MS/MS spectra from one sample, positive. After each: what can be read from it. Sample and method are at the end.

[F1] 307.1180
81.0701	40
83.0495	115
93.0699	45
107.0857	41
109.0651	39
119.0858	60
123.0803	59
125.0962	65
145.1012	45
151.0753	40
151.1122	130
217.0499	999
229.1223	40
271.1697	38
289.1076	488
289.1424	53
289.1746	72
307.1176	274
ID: Composition C16H19O6+; not identified further. This scan alone may not settle the call. Retention time: 408 s.
Peak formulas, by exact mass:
307.1176 = precursor
289.1076 = C16H17O5+
229.1223 = C15H17O2+
217.0499 = C12H9O4+
151.1122 = C10H15O+
145.1012 = C11H13+
125.0962 = C8H13O+
123.0803 = C8H11O+
119.0858 = C9H11+
107.0857 = C8H11+
93.0699 = C7H9+
83.0495 = C5H7O+

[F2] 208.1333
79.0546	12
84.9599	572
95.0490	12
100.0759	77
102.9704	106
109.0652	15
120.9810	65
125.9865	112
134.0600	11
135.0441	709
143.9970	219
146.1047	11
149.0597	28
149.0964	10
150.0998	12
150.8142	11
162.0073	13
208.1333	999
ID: Composition C12H18NO2+; not identified further. Retention time: 408 s.

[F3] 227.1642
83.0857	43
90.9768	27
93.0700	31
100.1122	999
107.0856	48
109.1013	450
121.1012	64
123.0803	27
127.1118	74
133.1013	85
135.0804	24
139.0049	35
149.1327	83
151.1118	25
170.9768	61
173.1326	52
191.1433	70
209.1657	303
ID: C13H23O3+; most likely C13H22O3 as [M+H]+. No structure assigned. Some main peaks are unassigned, so the spectrum may be mixed. Retention time: 411 s.

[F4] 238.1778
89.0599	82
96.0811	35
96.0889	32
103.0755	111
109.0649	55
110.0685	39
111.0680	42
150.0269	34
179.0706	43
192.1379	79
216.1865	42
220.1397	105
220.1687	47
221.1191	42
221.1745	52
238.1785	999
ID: Composition C12H25NNaO2+; not identified further. This ion alone may not settle the call. Retention time: 411 s.

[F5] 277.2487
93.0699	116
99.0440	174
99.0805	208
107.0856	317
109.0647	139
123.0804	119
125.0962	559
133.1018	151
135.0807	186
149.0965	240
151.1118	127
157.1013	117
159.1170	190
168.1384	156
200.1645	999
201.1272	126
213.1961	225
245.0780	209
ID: By mass alone: 99.0805 C6H11O+. Ranked ion formulas (unconfirmed): C14H33N2O3+ 0.28. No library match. Retention time: 412 s.

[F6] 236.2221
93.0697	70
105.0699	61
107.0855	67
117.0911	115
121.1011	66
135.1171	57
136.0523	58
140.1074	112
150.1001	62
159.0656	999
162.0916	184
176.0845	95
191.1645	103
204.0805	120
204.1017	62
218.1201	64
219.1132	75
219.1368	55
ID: Neutral losses: C2H7N to 191.1645. No formula scored well. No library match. Retention time: 412 s.

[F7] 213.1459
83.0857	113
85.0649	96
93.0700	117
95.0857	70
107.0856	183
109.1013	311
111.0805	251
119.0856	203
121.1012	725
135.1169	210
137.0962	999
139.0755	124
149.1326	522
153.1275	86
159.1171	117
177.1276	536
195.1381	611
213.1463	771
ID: Composition C10H22NaO3+; not identified further. This ion alone may not settle the call. Retention time: 413 s.

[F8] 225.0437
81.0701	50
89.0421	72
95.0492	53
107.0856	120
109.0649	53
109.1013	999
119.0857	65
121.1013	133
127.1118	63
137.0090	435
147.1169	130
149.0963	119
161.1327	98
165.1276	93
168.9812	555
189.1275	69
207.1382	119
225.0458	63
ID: Neutral losses: C4H8 to 168.9812. By mass alone: 109.0649 C7H9O+, 95.0492 C6H7O+, 81.0701 C6H9+. No formula scored well. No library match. Retention time: 414 s.

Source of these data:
Source given for the study: environmental samples
Acquired on: Q Exactive
Study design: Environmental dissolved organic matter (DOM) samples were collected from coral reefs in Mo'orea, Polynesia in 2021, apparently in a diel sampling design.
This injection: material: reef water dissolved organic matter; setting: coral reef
Title: Moorea2021 Diel PearlJam Recharge
Accession: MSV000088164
